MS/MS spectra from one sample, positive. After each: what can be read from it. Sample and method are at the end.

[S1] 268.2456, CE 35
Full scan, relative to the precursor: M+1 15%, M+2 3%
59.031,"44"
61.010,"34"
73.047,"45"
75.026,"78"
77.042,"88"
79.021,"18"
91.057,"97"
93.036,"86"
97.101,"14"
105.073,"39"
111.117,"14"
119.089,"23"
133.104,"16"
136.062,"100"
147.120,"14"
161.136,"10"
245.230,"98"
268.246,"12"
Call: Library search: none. No formula scored well. Retention 12.8 min.

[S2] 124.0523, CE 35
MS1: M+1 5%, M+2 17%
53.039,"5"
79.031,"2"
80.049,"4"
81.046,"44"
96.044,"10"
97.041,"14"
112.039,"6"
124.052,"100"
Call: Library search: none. Formula candidates: C3H11NO2P+ 0.12. Mass differences fit HCN to 97.041, HNCO to 81.046. Fragments with one fitting formula: 96.044 C5H6NO+, 80.049 C5H6N+, 53.039 C4H5+. Retention 12.8 min.

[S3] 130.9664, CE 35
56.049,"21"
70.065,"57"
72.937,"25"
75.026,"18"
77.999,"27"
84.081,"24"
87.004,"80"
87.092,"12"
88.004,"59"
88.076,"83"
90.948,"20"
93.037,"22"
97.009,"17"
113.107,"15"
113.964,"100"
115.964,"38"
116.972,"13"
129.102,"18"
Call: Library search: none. No formula scored well. The spectrum may be mixed. Retention 12.8 min.

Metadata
Organism: Homo sapiens
Acquired on: Thermo Orbitrap Fusion Lumos Tribrid
Sample metadata: method: reversed-phase positive mode; clinical group: leukemia; material: pre-infusion CD19 CAR-T cells; outcome: Short term responders; sample source: CAR-T cells
Dataset: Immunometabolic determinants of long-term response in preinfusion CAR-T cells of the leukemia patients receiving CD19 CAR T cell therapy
